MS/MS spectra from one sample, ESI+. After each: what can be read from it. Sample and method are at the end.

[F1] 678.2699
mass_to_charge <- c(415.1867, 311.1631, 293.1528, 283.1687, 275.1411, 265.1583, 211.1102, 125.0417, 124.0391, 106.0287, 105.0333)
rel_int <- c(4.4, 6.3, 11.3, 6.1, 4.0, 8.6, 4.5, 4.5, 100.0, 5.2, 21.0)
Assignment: Ion C40H40NO9+, likely [M+H]+ of C40H39NO9; structure open. tR 7.9 min.
Peak assignments: 311.1631 = C20H23O3+ | 293.1528 = C20H21O2+ | 283.1687 = C19H23O2+ | 275.1411 = C20H19O+ | 265.1583 = C19H21O+ | 211.1102 = C15H15O+ | 124.0391 = C6H6NO2+ | 106.0287 = C6H4NO+ | 105.0333 = C7H5O+

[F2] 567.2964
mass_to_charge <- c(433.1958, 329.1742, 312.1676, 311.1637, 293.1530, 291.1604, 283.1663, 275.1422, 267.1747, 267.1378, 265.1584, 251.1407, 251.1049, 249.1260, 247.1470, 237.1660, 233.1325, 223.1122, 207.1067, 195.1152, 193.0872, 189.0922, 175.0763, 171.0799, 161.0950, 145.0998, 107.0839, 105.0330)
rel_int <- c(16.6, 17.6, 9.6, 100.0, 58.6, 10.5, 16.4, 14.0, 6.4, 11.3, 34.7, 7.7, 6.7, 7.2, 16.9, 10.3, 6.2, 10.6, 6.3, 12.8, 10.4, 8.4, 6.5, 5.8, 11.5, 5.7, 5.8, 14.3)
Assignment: Ion C33H43O8+, likely [M+H]+ of C33H42O8; structure open. Class: Prenol lipids. tR 7.9 min.
Peak assignments: 329.1742 = C20H25O4+ | 311.1637 = C20H23O3+ | 293.1530 = C20H21O2+ | 291.1604 = C17H23O4+ | 275.1422 = C20H19O+ | 267.1747 = C19H23O+ | 267.1378 = C18H19O2+ | 265.1584 = C19H21O+ | 251.1049 = C17H15O2+ | 249.1260 = C18H17O+ | 247.1470 = C19H19+ | 233.1325 = C18H17+ | 223.1122 = C16H15O+ | 193.0872 = C11H13O3+ | 189.0922 = C12H13O2+ | 175.0763 = C11H11O2+ | 171.0799 = C12H11O+ | 161.0950 = C11H13O+ | 105.0330 = C7H5O+
Possible structures for C33H42O8 [M+H]+ (probability): CCC(C)C(=O)OCC1(C)C2C3C=C(CO)CC4(O)C(=O)C(C)=CC4C3(O)C(C)CC21OC(=O)Cc1ccccc1 (7%) | CC1=CC2C(O)(CC(CO)=CC3C4C(C)(COC(=O)c5ccccc5)C4(OC(=O)C(C)C(C)C)CC(C)C32O)C1=O (in silico) (5%) | not listed (88%)

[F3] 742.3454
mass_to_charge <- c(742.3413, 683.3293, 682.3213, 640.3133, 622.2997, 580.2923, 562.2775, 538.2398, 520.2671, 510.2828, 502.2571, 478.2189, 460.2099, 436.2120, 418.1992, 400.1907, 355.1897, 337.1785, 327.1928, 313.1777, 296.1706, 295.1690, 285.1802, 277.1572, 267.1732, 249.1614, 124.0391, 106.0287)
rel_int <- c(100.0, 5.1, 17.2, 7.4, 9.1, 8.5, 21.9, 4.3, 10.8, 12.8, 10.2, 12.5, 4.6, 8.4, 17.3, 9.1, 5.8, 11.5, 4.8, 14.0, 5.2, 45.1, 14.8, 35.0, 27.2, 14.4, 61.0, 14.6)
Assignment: Tentative composition C39H52NO13+. A better scan would help confirm this. tR 8.0 min.
Peak assignments: 742.3413 = C39H52NO13+ (precursor) | 682.3213 = C37H48NO11+ (C2H4O2 lost) | 640.3133 = C35H46NO10+ | 622.2997 = C35H44NO9+ | 580.2923 = C33H42NO8+ | 562.2775 = C33H40NO7+ | 520.2671 = C31H38NO6+ | 510.2828 = C30H40NO6+ | 502.2571 = C31H36NO5+ | 460.2099 = C28H30NO5+ | 436.2120 = C26H30NO5+ | 418.1992 = C26H28NO4+ | 400.1907 = C26H26NO3+ | 355.1897 = C22H27O4+ | 337.1785 = C22H25O3+ | 313.1777 = C20H25O3+ | 295.1690 = C20H23O2+ | 277.1572 = C20H21O+ | 267.1732 = C19H23O+ | 124.0391 = C6H6NO2+ | 106.0287 = C6H4NO+

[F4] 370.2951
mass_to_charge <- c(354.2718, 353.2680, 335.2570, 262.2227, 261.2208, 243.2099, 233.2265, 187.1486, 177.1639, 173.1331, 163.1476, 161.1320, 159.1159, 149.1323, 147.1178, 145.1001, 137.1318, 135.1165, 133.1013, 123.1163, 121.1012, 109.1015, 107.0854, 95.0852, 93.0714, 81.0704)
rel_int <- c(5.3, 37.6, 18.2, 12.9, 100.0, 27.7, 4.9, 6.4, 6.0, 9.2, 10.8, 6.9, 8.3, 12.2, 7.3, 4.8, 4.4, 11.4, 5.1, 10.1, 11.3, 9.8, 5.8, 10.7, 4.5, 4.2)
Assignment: Ion C21H40NO4+, likely [M+NH4]+ of C21H36O4; structure open. tR 8.0 min.
Peak assignments: 353.2680 = C21H37O4+ (NH3 lost) | 335.2570 = C21H35O3+ (H2O + NH3 lost) | 261.2208 = C18H29O+ | 243.2099 = C18H27+ | 233.2265 = C17H29+ | 187.1486 = C14H19+ | 177.1639 = C13H21+ | 173.1331 = C13H17+ | 163.1476 = C12H19+ | 161.1320 = C12H17+ | 159.1159 = C12H15+ | 149.1323 = C11H17+ | 147.1178 = C11H15+ | 145.1001 = C11H13+ | 137.1318 = C10H17+ | 135.1165 = C10H15+ | 133.1013 = C10H13+ | 123.1163 = C9H15+ | 121.1012 = C9H13+ | 109.1015 = C8H13+ | 107.0854 = C8H11+ | 95.0852 = C7H11+ | 81.0704 = C6H9+

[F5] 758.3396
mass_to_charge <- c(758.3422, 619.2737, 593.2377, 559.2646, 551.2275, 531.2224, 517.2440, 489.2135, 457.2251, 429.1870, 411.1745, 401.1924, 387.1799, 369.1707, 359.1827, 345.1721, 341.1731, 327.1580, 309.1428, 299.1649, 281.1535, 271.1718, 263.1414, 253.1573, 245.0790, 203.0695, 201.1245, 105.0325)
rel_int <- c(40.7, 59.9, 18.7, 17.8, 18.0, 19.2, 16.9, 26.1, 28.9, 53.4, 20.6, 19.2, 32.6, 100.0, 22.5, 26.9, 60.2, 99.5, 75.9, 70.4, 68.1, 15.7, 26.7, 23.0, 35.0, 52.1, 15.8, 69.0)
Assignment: Candidate ion formulas, none certain: C39H52NO14+, score 0.10. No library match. tR 8.1 min.

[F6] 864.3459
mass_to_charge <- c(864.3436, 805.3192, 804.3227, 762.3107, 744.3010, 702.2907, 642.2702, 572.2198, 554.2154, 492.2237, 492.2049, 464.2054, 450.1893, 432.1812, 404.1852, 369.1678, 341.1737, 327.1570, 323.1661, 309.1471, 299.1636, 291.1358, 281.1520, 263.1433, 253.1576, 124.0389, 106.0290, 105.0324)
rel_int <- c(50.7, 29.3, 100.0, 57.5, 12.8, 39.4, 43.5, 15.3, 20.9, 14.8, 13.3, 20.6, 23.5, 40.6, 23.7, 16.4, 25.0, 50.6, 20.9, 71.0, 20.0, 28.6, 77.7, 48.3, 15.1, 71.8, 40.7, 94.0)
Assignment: Mass differences fit C2H4O2 to 804.3227, C6H10O5 to 702.2907. No confident formula. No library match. tR 8.1 min.

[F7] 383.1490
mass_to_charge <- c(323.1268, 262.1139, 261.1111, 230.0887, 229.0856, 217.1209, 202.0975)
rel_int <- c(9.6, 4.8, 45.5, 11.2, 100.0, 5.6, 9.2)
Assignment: Ion C22H23O6+, likely [M+H]+ of C22H22O6; structure open. tR 8.1 min.
Peak assignments: 323.1268 = C20H19O4+ (C2H4O2 lost) | 261.1111 = C15H17O4+ | 229.0856 = C14H13O3+ | 217.1209 = C14H17O2+

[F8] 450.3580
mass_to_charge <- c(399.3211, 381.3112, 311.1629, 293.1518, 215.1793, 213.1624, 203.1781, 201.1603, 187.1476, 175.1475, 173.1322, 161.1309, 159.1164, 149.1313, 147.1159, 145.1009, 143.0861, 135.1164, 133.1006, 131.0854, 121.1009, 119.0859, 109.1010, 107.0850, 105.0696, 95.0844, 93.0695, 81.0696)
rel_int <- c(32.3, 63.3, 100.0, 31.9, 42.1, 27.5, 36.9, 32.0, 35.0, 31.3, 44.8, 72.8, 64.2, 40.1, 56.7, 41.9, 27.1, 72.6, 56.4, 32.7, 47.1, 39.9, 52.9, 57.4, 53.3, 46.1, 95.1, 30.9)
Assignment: Composition C27H48NO4+; not identified further. tR 8.1 min.
Peak assignments: 215.1793 = C16H23+ | 213.1624 = C16H21+ | 203.1781 = C15H23+ | 187.1476 = C14H19+ | 175.1475 = C13H19+ | 173.1322 = C13H17+ | 159.1164 = C12H15+ | 149.1313 = C11H17+ | 147.1159 = C11H15+ | 145.1009 = C11H13+ | 143.0861 = C11H11+ | 135.1164 = C10H15+ | 133.1006 = C10H13+ | 131.0854 = C10H11+ | 121.1009 = C9H13+ | 119.0859 = C9H11+ | 109.1010 = C8H13+ | 107.0850 = C8H11+ | 105.0696 = C8H9+ | 95.0844 = C7H11+ | 93.0695 = C7H9+ | 81.0696 = C6H9+

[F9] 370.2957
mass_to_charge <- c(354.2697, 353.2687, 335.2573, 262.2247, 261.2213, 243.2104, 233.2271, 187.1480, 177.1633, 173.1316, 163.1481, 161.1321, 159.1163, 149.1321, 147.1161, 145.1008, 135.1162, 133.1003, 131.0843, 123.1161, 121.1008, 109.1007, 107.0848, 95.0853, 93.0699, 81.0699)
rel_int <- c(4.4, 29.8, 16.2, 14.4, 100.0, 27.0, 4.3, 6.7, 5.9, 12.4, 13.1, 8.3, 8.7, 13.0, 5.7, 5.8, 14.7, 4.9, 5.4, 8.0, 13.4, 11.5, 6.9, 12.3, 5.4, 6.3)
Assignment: Ion C21H40NO4+, likely [M+NH4]+ of C21H36O4; structure open. tR 8.1 min.
Peak assignments: 353.2687 = C21H37O4+ (NH3 lost) | 335.2573 = C21H35O3+ (H2O + NH3 lost) | 261.2213 = C18H29O+ | 243.2104 = C18H27+ | 233.2271 = C17H29+ | 187.1480 = C14H19+ | 177.1633 = C13H21+ | 173.1316 = C13H17+ | 163.1481 = C12H19+ | 161.1321 = C12H17+ | 159.1163 = C12H15+ | 149.1321 = C11H17+ | 147.1161 = C11H15+ | 145.1008 = C11H13+ | 135.1162 = C10H15+ | 133.1003 = C10H13+ | 131.0843 = C10H11+ | 123.1161 = C9H15+ | 121.1008 = C9H13+ | 109.1007 = C8H13+ | 107.0848 = C8H11+ | 95.0853 = C7H11+ | 93.0699 = C7H9+ | 81.0699 = C6H9+

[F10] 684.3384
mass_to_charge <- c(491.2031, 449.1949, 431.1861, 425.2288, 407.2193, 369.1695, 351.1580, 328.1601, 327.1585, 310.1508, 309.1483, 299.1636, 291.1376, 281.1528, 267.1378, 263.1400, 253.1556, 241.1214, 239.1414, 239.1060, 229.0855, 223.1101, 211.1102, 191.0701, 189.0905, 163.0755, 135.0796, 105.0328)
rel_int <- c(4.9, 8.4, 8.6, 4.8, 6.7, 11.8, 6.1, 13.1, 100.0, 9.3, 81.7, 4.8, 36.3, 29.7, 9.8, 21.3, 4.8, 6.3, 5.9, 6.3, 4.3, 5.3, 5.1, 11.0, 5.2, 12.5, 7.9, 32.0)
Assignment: Candidate ion formulas, none certain: C37H50NO11+, score 0.23. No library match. tR 8.2 min.

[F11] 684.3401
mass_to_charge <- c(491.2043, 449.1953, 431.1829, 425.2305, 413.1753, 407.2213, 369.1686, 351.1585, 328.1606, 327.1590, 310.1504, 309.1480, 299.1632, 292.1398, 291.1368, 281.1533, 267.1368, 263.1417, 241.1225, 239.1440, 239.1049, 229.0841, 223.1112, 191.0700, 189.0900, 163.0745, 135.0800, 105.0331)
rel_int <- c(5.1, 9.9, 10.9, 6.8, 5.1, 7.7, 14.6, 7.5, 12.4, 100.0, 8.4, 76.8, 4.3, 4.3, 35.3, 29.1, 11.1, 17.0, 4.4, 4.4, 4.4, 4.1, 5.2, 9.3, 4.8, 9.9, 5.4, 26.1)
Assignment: Candidate ion formulas, none certain: C37H50NO11+, score 0.08. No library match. tR 8.2 min.

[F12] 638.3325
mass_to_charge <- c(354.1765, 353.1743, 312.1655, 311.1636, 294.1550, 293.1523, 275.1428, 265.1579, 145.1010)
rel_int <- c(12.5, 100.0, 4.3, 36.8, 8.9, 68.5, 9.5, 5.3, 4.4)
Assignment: Candidate ion formulas, none certain: C36H48NO9+, score 0.11. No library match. tR 8.2 min.

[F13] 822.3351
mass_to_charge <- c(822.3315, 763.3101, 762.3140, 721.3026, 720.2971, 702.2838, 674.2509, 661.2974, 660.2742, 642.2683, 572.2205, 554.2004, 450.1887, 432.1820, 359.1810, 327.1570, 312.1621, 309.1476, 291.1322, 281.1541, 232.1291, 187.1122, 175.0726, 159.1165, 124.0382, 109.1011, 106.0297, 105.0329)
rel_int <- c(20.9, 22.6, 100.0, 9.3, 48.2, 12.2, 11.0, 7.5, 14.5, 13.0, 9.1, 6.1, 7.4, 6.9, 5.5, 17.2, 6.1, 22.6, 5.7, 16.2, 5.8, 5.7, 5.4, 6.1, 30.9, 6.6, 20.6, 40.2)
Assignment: Ion C43H52NO15+, likely [M+H]+ of C43H51NO15; structure open. tR 8.2 min.
Peak assignments: 822.3315 = C43H52NO15+ (precursor) | 762.3140 = C41H48NO13+ (C2H4O2 lost) | 720.2971 = C39H46NO12+ | 702.2838 = C36H46O14+• | 674.2509 = C41H38O9+• | 661.2974 = C38H45O10+ | 642.2683 = C37H40NO9+ | 554.2004 = C29H32NO10+ | 432.1820 = C26H26NO5+ | 359.1810 = C28H23+ | 327.1570 = C20H23O4+ | 309.1476 = C20H21O3+ | 281.1541 = C19H21O2+ | 187.1122 = C13H15O+ | 159.1165 = C12H15+ | 124.0382 = C6H6NO2+ | 109.1011 = C8H13+ | 106.0297 = C6H4NO+ | 105.0329 = C7H5O+

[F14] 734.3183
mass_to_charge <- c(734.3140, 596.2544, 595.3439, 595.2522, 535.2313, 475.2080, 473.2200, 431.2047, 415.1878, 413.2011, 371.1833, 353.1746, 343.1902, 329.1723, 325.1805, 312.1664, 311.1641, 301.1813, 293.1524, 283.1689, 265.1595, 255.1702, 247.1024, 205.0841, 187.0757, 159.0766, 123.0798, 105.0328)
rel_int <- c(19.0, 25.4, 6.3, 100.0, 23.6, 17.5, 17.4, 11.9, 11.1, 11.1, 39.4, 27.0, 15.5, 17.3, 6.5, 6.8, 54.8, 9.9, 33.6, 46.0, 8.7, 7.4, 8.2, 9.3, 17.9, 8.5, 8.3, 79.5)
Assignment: [M+NH4]+ of C40H44O12; a weak lead is C=C1C(OC(C)=O)C(OC(=O)c2ccccc2)C(=O)C(C)(C)C=CC(C)C(=O)C2(OC(C)=O)CC(C)C(OC(C)=O)C2C1OC(=O)c1ccccc1 or something close to it. tR 8.2 min.
Peak assignments: 734.3140 = C40H48NO12+ (precursor) | 595.2522 = C33H39O10+ | 535.2313 = C31H35O8+ | 475.2080 = C29H31O6+ | 431.2047 = C24H31O7+ | 415.1878 = C27H27O4+ | 413.2011 = C17H33O11+ | 371.1833 = C22H27O5+ | 353.1746 = C22H25O4+ | 343.1902 = C21H27O4+ | 329.1723 = C20H25O4+ | 325.1805 = C21H25O3+ | 311.1641 = C20H23O3+ | 301.1813 = C19H25O3+ | 293.1524 = C20H21O2+ | 283.1689 = C19H23O2+ | 265.1595 = C19H21O+ | 187.0757 = C12H11O2+ | 123.0798 = C8H11O+ | 105.0328 = C7H5O+

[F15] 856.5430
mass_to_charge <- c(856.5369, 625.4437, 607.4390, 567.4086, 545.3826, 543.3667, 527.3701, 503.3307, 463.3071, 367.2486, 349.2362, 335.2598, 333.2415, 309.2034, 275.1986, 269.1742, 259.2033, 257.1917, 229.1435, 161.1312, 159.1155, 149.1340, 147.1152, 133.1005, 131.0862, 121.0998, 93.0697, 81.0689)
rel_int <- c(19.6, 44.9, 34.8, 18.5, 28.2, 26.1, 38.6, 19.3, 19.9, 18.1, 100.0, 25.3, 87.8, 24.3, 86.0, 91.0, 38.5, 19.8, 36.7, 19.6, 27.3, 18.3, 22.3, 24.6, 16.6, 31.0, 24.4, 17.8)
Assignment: Small ions: 131.0862 C10H11+, 93.0697 C7H9+. No confident formula. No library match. tR 8.3 min.

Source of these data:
Organism: Euphorbia cyparissias
Acquired on: Maxis II q-TOF
Preparation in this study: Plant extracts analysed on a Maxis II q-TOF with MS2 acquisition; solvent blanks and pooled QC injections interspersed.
Title: Various plant parts
